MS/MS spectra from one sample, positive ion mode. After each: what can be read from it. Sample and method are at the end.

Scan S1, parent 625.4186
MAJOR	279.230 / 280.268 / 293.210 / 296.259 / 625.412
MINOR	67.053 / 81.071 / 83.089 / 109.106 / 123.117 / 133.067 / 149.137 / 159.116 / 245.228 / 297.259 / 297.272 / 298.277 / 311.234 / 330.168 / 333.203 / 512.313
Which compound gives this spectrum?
Ion formula probably C30H62N2O9P+. RT 6.9 min.
Chance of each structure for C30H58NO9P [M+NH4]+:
- CCCCCCCCC(=O)OC(COC(=O)CCCCCCCCCCCCCCCNC(C)=O)COP(=O)(O)O, p=0.44
- not listed, p=0.56
Annotated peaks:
- 512.313 C27H47NO6P+ (loss of C3H15NO3)
- 298.277 C18H36NO2+
- 297.259 C22H33+
- 296.259 C18H34NO2+
- 245.228 C18H29+
- 159.116 C12H15+

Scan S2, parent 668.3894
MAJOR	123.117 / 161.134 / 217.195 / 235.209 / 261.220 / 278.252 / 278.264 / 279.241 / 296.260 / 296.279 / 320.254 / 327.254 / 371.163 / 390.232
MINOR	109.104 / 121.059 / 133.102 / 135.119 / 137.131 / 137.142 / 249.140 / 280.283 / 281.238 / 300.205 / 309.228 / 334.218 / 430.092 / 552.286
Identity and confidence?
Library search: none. No confident formula. By mass alone: 133.102 C10H13+. RT 7.1 min.

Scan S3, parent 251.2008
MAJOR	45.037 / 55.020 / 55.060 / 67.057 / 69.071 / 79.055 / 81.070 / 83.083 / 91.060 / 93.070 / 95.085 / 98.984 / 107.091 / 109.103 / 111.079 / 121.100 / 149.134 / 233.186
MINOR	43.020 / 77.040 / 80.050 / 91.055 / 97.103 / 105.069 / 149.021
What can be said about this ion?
C16H27O2+; most likely C16H26O2 as [M+H]+. No structure assigned. RT 7.1 min.
Annotated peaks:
- 149.134 C11H17+ (loss of C5H10O2)
- 121.100 C9H13+ (loss of C7H14O2)
- 105.069 C8H9+ (loss of C8H18O2)
- 95.085 C7H11+ (loss of C9H16O2)
- 93.070 C7H9+ (loss of C9H18O2)
- 91.055 C7H7+ (loss of C9H20O2)
- 81.070 C6H9+ (loss of C10H18O2)
- 79.055 C6H7+ (loss of C10H20O2)
- 77.040 C6H5+ (loss of C10H22O2)
- 69.071 C5H9+ (loss of C11H18O2)

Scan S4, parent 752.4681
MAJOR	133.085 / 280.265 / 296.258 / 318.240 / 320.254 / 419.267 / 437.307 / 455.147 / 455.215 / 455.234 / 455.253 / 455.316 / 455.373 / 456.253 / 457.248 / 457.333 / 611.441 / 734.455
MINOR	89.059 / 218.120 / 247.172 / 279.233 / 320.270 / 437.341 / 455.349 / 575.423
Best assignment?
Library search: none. Tentative formulas, best first: C39H66N3O11+ 0.25. Neutral losses: H2O to 734.455. By mass alone: 89.059 C4H9O2+. RT 7.1 min.

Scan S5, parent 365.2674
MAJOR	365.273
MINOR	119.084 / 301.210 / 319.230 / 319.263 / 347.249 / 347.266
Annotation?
Ion formula probably C22H37O4+. This spectrum alone may not be enough to confirm it. RT 7.2 min.

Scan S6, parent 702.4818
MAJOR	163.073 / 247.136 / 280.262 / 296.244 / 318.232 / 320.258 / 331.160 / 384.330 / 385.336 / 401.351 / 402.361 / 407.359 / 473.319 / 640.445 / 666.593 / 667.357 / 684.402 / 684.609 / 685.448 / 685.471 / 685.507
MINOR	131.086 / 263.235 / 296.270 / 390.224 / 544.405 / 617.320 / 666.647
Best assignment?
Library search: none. No confident formula. By mass alone: 131.086 C10H11+. RT 7.2 min.

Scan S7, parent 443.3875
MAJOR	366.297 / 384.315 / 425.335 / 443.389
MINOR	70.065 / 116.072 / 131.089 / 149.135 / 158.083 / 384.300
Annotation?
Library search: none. No confident formula. Neutral losses: C3H9N to 384.315. By mass alone: 116.072 C5H10NO2+, 70.065 C4H8N+. RT 7.2 min.

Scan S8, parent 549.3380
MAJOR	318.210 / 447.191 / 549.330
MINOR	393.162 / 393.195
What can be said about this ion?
Ion formula C26H54KO9+; adduct and structure open. This ion alone may not settle the call. RT 7.2 min.

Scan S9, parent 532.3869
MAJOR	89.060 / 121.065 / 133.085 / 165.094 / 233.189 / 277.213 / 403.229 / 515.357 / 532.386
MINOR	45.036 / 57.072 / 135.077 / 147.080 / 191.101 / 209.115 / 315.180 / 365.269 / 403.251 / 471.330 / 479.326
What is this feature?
[M+NH4]+ of C28H50O8, probably CC(C)(C)CC(C)(C)c1ccc(OCCOCCOCCOCCOCCOCCOCCO)cc1. Class: Benzene and substituted derivatives. RT 7.2 min.
Chance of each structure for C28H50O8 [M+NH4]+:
- CC(C)(C)CC(C)(C)c1ccc(OCCOCCOCCOCCOCCOCCOCCO)cc1, p=0.76
- not listed, p=0.24
Annotated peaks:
- 532.386 precursor
- 515.357 C28H51O8+ (loss of NH3)
- 471.330 C26H47O7+ from *OCCOCCOCCOCCOCCOCCOc1ccc(C(C)(C)CC(C)(C)C)cc1
- 315.180 C16H27O6+
- 233.189 C16H25O+ from *CCOc1ccc(C(C)(C)CC(C)(C)C)cc1
- 147.080 C10H11O+
- 121.065 C8H9O+

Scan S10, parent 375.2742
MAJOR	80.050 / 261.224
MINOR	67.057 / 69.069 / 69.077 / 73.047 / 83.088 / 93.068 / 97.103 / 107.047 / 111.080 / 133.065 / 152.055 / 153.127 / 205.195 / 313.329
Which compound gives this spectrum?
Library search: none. No confident formula. By mass alone: 97.103 C7H13+, 80.050 C5H6N+, 69.069 C5H9+. RT 7.2 min.

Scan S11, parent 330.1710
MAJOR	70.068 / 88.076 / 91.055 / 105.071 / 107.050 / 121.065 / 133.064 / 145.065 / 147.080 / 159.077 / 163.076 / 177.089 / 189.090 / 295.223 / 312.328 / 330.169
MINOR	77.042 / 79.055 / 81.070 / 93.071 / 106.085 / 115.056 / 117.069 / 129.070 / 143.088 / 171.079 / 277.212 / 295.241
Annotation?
[M+NH4]+ of C19H20O4; a weak lead is c1cc(OCC2CO2)ccc1Cc1ccc(OCC2CO2)cc1 or something close to it. Class: Benzene and substituted derivatives. RT 7.2 min.
Chance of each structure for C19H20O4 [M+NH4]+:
- c1cc(OCC2CO2)ccc1Cc1ccc(OCC2CO2)cc1, p=0.29
- c1ccc(OCC2CO2)c(Cc2ccccc2OCC2CO2)c1, p=0.12
- c1ccc(OCC2CO2)c(Cc2ccc(OCC3CO3)cc2)c1, p=0.07
- not listed, p=0.52
Annotated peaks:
- 330.169 precursor
- 189.090 C12H13O2+ (loss of C7H11NO2)
- 163.076 C10H11O2+ (loss of C9H13NO2)
- 147.080 C10H11O+ (loss of C9H13NO3)
- 145.065 C10H9O+ (loss of C9H15NO3)
- 133.064 C9H9O+ (loss of C10H15NO3)
- 129.070 C10H9+
- 121.065 C8H9O+
- 117.069 C9H9+
- 115.056 C9H7+
- 107.050 C7H7O+
- 105.071 C8H9+
- 93.071 C7H9+
- 91.055 C7H7+
- 81.070 C6H9+
- 79.055 C6H7+

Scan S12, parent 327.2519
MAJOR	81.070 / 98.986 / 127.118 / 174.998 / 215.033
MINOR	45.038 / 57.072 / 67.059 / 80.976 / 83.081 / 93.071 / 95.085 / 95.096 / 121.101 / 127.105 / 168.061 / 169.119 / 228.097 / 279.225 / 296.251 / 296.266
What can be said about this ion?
Ion formula probably C19H35O4+. This spectrum alone may not be enough to confirm it. Some main peaks are unassigned, so the spectrum may be mixed. RT 7.3 min.

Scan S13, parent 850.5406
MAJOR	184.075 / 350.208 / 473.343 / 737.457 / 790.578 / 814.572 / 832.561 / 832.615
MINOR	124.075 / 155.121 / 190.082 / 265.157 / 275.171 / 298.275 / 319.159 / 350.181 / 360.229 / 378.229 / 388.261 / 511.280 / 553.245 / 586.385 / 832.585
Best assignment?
Ion formula probably C50H77NO8P+. RT 7.3 min.
Chance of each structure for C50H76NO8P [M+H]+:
- CCCCCCCCCCCCCCCC(=O)OCC(COP(=O)([O-])OCC[N+](C)(C)C)OC(=O)CCCCCCCCCc1ccc2ccc3cccc4ccc1c2c34, p=0.44
- not listed, p=0.56
Annotated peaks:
- 737.457 C44H66O7P+ (loss of C6H11NO)
- 511.280 C27H44O7P+
- 378.229 C21H32NO5+
- 360.229 C18H35NO4P+
- 350.208 C16H33NO5P+
- 298.275 C18H36NO2+
- 124.075 C7H10NO+

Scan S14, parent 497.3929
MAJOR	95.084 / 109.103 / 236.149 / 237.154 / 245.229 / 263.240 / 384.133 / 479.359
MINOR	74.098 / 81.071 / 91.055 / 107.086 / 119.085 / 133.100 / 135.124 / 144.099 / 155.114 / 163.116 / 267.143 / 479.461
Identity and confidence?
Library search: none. No confident formula. By mass alone: 109.103 C8H13+, 107.086 C8H11+, 81.071 C6H9+, 74.098 C4H12N+. RT 7.3 min.

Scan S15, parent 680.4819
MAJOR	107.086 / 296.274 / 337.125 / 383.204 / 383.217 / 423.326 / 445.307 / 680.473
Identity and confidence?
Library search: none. Tentative formulas, best first: C42H67NO4P+ 0.14. By mass alone: 107.086 C8H11+. RT 7.3 min.

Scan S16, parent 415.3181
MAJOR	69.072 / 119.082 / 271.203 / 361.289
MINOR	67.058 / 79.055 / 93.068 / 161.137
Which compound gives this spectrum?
Ion formula C27H43O3+; adduct and structure open. A better scan would help confirm this. RT 7.4 min.

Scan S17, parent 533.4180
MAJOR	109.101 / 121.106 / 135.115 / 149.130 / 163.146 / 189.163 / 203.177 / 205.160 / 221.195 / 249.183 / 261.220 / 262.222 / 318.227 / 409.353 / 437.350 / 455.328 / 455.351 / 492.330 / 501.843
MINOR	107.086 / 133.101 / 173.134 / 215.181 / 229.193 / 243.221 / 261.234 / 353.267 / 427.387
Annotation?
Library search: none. No confident formula. By mass alone: 173.134 C13H17+, 107.086 C8H11+. RT 7.5 min.

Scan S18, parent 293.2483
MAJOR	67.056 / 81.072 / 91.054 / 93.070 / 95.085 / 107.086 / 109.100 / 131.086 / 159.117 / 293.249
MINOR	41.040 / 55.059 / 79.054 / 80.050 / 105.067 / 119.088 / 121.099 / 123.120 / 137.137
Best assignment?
Ion formula C19H33O2+; adduct and structure open. Class: Fatty Acyls. RT 7.6 min.
Annotated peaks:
- 293.249 precursor
- 159.117 C12H15+ (loss of C7H18O2)
- 131.086 C10H11+ (loss of C9H22O2)
- 107.086 C8H11+ (loss of C11H22O2)
- 95.085 C7H11+ (loss of C12H22O2)
- 93.070 C7H9+
- 91.054 C7H7+
- 79.054 C6H7+
- 67.056 C5H7+

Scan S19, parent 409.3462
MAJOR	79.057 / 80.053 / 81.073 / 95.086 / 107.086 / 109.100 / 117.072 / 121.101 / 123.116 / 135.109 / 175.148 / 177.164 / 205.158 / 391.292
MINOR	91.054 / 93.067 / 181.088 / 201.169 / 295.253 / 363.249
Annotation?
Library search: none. Tentative formulas, best first: C29H45O+ 0.59. Assuming C29H45O+: peaks explained: 205.158 C14H21O+, 177.164 C13H21+, 175.148 C13H19+, 123.116 C9H15+, 121.101 C9H13+, 109.100 C8H13+, 107.086 C8H11+, 95.086 C7H11+, 91.054 C7H7+. RT 7.6 min.

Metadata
Source given for the study: unidentified soil organisms
MS platform: TripleTOF 5600
Run details: method: positive mode, TripleTOF 5600; material: soil
Study: Nitrogen deposition soil samples
Tags: untargeted soil metabolomics
Accession: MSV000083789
